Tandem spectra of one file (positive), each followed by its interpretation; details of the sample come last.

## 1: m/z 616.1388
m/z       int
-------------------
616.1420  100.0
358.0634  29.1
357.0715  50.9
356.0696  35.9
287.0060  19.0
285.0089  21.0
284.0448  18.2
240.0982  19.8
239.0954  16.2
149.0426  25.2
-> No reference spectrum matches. Tentative formulas, best first: C20H31N3O17P+, score 0.33. Eluted at 420 s.

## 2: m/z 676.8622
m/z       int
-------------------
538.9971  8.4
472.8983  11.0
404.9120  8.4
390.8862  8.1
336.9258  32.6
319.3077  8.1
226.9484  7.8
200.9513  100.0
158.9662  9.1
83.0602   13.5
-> Likely inorganic or metal-containing ion. A better scan would help confirm this. Eluted at 420 s.

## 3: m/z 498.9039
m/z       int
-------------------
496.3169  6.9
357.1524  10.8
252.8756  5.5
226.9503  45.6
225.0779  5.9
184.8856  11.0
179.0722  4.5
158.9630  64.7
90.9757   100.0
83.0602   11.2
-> Reads as salt cluster ion (C7H3O10F6Na6+). Eluted at 420 s.

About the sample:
Mass spectrometer: maXis
Preparation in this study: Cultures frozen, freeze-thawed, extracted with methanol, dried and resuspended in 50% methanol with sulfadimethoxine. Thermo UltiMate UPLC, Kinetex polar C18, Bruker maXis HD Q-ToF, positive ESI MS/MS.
Run details: run type: medium control; method: polar C18 reverse phase, positive ESI, maXis Q-ToF; extract: methanol; time: 72 h anaerobic incubation; strain: Gardnerella vaginalis UPII 315_A; medium: fecal culture medium with bile salts
Title: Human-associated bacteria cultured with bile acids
Tags: bacteria, cultures, bile acids, anaerobes, LC-MS/MS, metabolomics
